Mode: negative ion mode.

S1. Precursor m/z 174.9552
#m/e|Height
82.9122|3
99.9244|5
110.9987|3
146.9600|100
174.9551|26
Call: Likely inorganic or metal-containing ion. Confidence 0.65. Observed at 876 s. Energy setting: 21.5.

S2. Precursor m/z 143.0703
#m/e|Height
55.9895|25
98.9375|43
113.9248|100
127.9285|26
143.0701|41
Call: Likely inorganic or metal-containing ion. A better scan would help confirm this. Confidence 0.78. The spectrum may be mixed. Observed at 876 s. Energy setting: 21.5.

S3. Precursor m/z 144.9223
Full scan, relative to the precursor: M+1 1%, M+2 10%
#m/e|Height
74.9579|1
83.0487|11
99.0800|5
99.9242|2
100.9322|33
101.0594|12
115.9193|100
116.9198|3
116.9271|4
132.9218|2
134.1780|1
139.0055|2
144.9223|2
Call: Likely inorganic or metal-containing ion. Confidence 0.80. Observed at 876 s. Energy setting: 21.5.

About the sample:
Species: Solanum lycopersicum
Instrument: Thermo Q Exactive Plus Orbitrap
Preparation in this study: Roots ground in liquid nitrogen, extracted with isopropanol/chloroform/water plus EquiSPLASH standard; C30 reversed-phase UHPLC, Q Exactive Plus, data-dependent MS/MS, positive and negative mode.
Treatment: hypoxia (48 h waterlogging)
Strain: Moneymaker
Material: roots
Extract: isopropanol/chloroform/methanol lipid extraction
Method: C30 reversed phase, negative mode
Project: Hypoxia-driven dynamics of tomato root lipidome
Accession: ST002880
